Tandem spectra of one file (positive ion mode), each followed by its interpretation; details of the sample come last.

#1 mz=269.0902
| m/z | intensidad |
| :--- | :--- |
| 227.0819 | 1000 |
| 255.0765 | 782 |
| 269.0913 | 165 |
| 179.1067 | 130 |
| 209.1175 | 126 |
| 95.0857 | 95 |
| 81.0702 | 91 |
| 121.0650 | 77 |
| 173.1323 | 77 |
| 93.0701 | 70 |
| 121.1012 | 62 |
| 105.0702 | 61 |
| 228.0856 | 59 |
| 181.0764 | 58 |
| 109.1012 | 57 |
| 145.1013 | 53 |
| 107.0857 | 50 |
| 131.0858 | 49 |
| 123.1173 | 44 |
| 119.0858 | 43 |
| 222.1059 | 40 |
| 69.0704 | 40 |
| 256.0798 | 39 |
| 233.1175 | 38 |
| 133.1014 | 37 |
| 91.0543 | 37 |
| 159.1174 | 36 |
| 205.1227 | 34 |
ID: Ion formula C13H14N2NaO3+; adduct and structure open. This ion alone may not settle the call. It comes off at 4.5 min.

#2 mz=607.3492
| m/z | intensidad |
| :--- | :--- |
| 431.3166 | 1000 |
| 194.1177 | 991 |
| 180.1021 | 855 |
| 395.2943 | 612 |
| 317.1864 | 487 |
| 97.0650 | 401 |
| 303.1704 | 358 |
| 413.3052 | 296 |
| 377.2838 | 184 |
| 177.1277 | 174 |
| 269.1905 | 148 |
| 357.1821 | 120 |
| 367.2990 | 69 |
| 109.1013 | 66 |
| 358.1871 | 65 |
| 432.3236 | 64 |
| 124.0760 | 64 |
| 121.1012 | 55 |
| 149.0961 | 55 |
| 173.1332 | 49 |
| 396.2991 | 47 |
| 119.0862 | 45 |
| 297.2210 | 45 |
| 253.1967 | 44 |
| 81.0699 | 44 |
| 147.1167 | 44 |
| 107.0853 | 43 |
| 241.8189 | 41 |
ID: Tentative composition C34H47N4O6+. Estimated probability 0.78. It comes off at 4.7 min.
Peak formulas, by exact mass: 81.0699: C6H9+; 97.0650: C6H9O+; 107.0853: C8H11+; 109.1013: C8H13+; 119.0862: C9H11+; 121.1012: C9H13+; 124.0760: C7H10NO+; 147.1167: C11H15+; 149.0961: C10H13O+; 173.1332: C13H17+; 177.1277: C12H17O+; 180.1021: C10H14NO2+; 194.1177: C11H16NO2+; 253.1967: C19H25+; 269.1905: C19H25O+; 297.2210: C21H29O+; 303.1704: C17H23N2O3+; 317.1864: C18H25N2O3+; 357.1821: C20H25N2O4+; 367.2990: C26H39O+; 377.2838: C27H37O+; 395.2943: C27H39O2+; 413.3052: C27H41O3+ loss of C7H6N4O3; 432.3236: C25H42N3O3+ loss of C9H5NO3

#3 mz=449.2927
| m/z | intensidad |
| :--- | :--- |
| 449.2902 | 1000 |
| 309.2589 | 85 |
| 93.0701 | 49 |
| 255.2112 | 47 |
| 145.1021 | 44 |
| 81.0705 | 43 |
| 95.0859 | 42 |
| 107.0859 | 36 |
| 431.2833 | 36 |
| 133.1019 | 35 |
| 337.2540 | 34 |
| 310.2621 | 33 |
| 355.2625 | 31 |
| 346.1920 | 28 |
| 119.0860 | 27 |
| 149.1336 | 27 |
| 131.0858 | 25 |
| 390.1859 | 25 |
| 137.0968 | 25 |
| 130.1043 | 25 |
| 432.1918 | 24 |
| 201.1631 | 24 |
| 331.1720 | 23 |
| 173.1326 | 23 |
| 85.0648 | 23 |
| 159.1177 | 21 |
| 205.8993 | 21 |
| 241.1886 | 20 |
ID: Tentative composition C26H41O6+. This scan alone may not settle the call. Estimated probability 0.76. It comes off at 4.7 min.
Peak formulas, by exact mass: 81.0705: C6H9+; 85.0648: C5H9O+; 93.0701: C7H9+; 95.0859: C7H11+; 107.0859: C8H11+; 119.0860: C9H11+; 131.0858: C10H11+; 133.1019: C10H13+; 137.0968: C9H13O+; 145.1021: C11H13+; 149.1336: C11H17+; 159.1177: C12H15+; 173.1326: C13H17+; 201.1631: C15H21+; 255.2112: C19H27+ loss of C7H14O6; 309.2589: C23H33+ loss of C3H8O6; 337.2540: C24H33O+ loss of C2H8O5; 355.2625: C24H35O2+ loss of C2H6O4; 449.2902: C26H41O6+ (precursor)

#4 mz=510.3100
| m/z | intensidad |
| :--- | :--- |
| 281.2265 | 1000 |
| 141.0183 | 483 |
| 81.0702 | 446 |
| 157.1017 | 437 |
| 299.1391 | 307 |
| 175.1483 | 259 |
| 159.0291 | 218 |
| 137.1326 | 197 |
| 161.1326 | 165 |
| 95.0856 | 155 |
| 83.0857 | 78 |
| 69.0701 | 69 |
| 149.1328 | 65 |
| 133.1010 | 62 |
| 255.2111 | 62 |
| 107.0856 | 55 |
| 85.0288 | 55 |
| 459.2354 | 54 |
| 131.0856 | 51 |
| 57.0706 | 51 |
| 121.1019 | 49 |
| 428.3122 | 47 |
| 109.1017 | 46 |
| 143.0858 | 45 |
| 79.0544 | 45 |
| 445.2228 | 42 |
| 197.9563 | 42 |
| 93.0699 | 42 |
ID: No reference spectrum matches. Ranked ion formulas (unconfirmed): C24H48NO8S+ 0.67. Under C24H48NO8S+: main product ions: 281.2265 C21H29+, 255.2111 C19H27+, 175.1483 C13H19+, 161.1326 C12H17+, 159.0291 C6H7O5+, 157.1017 C12H13+, 149.1328 C11H17+, 143.0858 C11H11+, 141.0183 C6H5O4+, 137.1326 C10H17+, 133.1010 C10H13+, 131.0856 C10H11+, 121.1019 C9H13+, 109.1017 C8H13+, 107.0856 C8H11+, 95.0856 C7H11+, 93.0699 C7H9+, 85.0288 C4H5O2+, 83.0857 C6H11+, 81.0702 C6H9+, 79.0544 C6H7+, 69.0701 C5H9+, 57.0706 C4H9+. It comes off at 4.7 min.

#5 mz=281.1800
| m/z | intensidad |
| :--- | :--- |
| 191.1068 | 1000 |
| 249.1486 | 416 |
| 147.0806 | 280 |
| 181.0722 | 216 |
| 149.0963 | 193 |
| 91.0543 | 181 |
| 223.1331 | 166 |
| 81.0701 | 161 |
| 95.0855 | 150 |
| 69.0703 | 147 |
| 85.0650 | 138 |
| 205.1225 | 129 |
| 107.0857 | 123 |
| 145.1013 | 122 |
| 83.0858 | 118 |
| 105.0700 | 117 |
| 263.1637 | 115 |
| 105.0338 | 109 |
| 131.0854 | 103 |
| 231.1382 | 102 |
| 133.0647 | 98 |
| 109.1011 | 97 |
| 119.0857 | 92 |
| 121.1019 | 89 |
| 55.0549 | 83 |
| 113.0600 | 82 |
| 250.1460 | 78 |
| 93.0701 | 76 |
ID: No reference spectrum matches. No confident formula. Low-mass fragments fit 145.1013 C11H13+, 121.1019 C9H13+, 119.0857 C9H11+, 107.0857 C8H11+, 105.0700 C8H9+, 93.0701 C7H9+, 83.0858 C6H11+, 81.0701 C6H9+, 69.0703 C5H9+, 55.0549 C4H7+. It comes off at 5.0 min.

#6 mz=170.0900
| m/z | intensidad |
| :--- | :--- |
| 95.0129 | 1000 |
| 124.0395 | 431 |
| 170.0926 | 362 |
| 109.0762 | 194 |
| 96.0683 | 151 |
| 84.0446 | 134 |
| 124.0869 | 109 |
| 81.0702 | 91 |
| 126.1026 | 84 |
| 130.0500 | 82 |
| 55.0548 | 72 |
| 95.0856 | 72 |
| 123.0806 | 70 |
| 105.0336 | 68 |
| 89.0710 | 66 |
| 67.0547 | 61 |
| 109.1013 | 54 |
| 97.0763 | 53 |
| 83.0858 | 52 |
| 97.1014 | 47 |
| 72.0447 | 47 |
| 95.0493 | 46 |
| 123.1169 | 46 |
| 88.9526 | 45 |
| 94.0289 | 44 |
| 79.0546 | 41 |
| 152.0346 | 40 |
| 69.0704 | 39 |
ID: Likely formula C7H11N3O2 ([M+H]+, ion C7H12N3O2+). Estimated probability 0.88. It comes off at 5.0 min.
Peak formulas, by exact mass: 55.0548: C4H7+ loss of C3H5N3O2; 67.0547: C5H7+ loss of C2H5N3O2; 72.0447: C3H6NO+ loss of C4H6N2O; 79.0546: C6H7+ loss of CH5N3O2; 81.0702: C6H9+ loss of CH3N3O2; 83.0858: C6H11+ loss of CHN3O2; 84.0446: C4H6NO+ loss of C3H6N2O; 89.0710: C3H9N2O+ loss of C4H3NO; 94.0289: C5H4NO+ loss of C2H8N2O; 95.0129: C5H3O2+ loss of C2H9N3; 95.0493: C6H7O+ loss of CH5N3O; 97.0763: C5H9N2+ loss of C2H3NO2; 109.0762: C6H9N2+ loss of CH3NO2; 124.0395: C6H6NO2+ loss of CH6N2; 124.0869: C6H10N3+ loss of CH2O2; 126.1026: C6H12N3+ loss of CO2; 170.0926: C7H12N3O2+ (precursor)

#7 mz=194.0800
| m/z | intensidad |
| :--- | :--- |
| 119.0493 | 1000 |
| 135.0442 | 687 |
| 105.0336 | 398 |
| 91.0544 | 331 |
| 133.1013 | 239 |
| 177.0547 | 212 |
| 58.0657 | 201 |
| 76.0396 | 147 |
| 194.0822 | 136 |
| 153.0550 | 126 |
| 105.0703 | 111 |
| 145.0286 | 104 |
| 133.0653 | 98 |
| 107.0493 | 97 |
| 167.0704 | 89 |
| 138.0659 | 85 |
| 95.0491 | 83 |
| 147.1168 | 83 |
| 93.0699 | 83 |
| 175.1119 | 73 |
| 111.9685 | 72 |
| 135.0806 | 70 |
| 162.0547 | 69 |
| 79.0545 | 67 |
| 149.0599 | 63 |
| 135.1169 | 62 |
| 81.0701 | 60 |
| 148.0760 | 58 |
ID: Likely formula C10H11NO3 ([M+H]+, ion C10H12NO3+). Estimated probability 0.75. It comes off at 5.0 min.
Peak formulas, by exact mass: 58.0657: C3H8N+ loss of C7H4O3; 76.0396: C2H6NO2+ loss of C8H6O; 79.0545: C6H7+ loss of C4H5NO3; 81.0701: C6H9+ loss of C4H3NO3; 91.0544: C7H7+ loss of C3H5NO3; 93.0699: C7H9+ loss of C3H3NO3; 95.0491: C6H7O+ loss of C4H5NO2; 105.0336: C7H5O+ loss of C3H7NO2; 105.0703: C8H9+ loss of C2H3NO3; 107.0493: C7H7O+ loss of C3H5NO2; 119.0493: C8H7O+ loss of C2H5NO2; 133.0653: C9H9O+ loss of CH3NO2; 135.0442: C8H7O2+ loss of C2H5NO; 135.0806: C9H11O+ loss of CHNO2; 145.0286: C9H5O2+ loss of CH7NO; 148.0760: C9H10NO+ loss of CH2O2; 149.0599: C9H9O2+ loss of CH3NO; 153.0550: C8H9O3+ loss of C2H3N; 162.0547: C9H8NO2+ loss of CH4O; 167.0704: C9H11O3+ loss of HCN; 177.0547: C10H9O3+ loss of NH3; 194.0822: C10H12NO3+ (precursor)

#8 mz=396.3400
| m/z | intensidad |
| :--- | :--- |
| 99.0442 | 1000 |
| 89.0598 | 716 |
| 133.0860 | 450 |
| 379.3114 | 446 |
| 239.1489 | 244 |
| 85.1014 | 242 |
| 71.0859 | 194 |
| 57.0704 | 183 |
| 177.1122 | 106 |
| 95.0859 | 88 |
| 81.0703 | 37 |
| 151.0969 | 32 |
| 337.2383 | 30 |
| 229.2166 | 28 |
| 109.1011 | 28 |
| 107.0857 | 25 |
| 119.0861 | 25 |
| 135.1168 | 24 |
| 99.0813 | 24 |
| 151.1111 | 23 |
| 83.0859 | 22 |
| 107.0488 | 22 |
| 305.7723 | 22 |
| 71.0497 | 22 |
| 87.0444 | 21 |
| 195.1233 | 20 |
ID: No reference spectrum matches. No confident formula. Low-mass fragments fit 95.0859 C7H11+, 89.0598 C4H9O2+, 85.1014 C6H13+, 71.0859 C5H11+, 57.0704 C4H9+. It comes off at 5.2 min.

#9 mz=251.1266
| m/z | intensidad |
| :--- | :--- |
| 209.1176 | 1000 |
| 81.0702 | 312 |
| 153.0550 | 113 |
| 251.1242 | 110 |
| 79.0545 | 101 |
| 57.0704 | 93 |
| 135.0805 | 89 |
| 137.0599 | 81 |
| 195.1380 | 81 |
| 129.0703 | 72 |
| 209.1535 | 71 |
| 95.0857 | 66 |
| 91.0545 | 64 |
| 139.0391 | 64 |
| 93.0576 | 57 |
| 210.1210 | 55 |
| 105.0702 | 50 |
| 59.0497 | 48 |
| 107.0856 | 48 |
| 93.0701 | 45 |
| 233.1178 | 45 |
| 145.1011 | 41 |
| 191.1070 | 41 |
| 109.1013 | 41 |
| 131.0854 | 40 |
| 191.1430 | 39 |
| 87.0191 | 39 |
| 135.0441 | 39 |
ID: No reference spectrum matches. Ranked ion formulas (unconfirmed): C14H19O4+ 0.86. The first would be C14H18O4 as [M+H]+. Under C14H19O4+: fragments: 233.1178 C14H17O3+, 209.1176 C12H17O3+, 195.1380 C12H19O2+, 191.1070 C12H15O2+, 153.0550 C8H9O3+, 145.1011 C11H13+, 139.0391 C7H7O3+, 137.0599 C8H9O2+, 135.0805 C9H11O+, 131.0854 C10H11+, 129.0703 C10H9+, 109.1013 C8H13+, 107.0856 C8H11+, 105.0702 C8H9+, 95.0857 C7H11+, 93.0701 C7H9+, 91.0545 C7H7+, 81.0702 C6H9+, 79.0545 C6H7+, 59.0497 C3H7O+, 57.0704 C4H9+. It comes off at 5.3 min.

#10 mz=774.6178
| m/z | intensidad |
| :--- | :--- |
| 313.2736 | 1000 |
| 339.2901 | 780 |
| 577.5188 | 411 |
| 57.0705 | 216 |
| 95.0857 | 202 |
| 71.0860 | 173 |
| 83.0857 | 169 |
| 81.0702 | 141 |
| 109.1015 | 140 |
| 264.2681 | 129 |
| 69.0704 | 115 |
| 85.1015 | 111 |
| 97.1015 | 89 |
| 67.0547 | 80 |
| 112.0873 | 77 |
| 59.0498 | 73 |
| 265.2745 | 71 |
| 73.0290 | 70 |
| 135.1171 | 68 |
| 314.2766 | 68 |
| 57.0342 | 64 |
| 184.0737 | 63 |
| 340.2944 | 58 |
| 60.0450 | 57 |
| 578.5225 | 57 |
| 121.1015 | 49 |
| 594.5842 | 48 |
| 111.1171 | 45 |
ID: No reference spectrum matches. No confident formula. Low-mass fragments fit 135.1171 C10H15+, 109.1015 C8H13+, 97.1015 C7H13+, 95.0857 C7H11+, 85.1015 C6H13+, 83.0857 C6H11+, 81.0702 C6H9+, 73.0290 C3H5O2+, 71.0860 C5H11+, 69.0704 C5H9+, 67.0547 C5H7+, 60.0450 C2H6NO+, 59.0498 C3H7O+, 57.0705 C4H9+, 57.0342 C3H5O+. It comes off at 5.9 min.

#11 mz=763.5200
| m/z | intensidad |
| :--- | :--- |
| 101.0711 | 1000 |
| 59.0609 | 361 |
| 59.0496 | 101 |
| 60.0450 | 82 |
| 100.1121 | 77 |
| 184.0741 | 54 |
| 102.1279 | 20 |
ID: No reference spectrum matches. No confident formula. Low-mass fragments fit 101.0711 C4H9N2O+, 100.1121 C6H14N+, 60.0450 C2H6NO+, 59.0609 C2H7N2+, 59.0496 C3H7O+. It comes off at 6.0 min.

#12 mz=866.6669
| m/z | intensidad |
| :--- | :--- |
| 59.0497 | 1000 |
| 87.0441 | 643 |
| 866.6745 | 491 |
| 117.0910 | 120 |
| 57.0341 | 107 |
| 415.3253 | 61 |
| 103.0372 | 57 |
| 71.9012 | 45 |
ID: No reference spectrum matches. No confident formula. Low-mass fragments fit 87.0441 C4H7O2+, 59.0497 C3H7O+, 57.0341 C3H5O+. It comes off at 6.7 min.

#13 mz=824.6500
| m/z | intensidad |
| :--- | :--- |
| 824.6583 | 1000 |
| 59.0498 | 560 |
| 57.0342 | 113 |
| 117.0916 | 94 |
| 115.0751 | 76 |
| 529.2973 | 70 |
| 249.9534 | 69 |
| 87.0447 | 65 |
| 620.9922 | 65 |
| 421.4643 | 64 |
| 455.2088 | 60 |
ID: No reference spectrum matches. No confident formula. Low-mass fragments fit 117.0916 C6H13O2+, 87.0447 C4H7O2+, 59.0498 C3H7O+, 57.0342 C3H5O+. It comes off at 7.2 min.

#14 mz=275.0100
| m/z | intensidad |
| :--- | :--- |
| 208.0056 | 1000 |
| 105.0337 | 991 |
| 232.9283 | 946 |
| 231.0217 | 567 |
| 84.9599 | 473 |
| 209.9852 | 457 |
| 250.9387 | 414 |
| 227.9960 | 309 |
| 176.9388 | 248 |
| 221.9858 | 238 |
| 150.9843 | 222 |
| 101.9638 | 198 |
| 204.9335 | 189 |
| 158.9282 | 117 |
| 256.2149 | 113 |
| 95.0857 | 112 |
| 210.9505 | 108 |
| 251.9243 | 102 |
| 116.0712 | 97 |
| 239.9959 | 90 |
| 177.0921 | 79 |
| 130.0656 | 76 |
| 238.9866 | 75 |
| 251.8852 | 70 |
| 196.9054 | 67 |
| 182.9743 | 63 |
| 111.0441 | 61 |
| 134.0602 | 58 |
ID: Likely metal adduct ion. Estimated probability 0.63. It comes off at 8.5 min.

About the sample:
Sample origin: Homo sapiens
Mass spectrometer: Q Exactive
Study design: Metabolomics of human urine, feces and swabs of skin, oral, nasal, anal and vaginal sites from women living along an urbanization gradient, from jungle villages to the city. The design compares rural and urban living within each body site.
Clinical group: healthy
Material: urine
Extract: methanol
Method: C18 positive ESI, Q Exactive
Title: Amerindians UrbanizationGradient
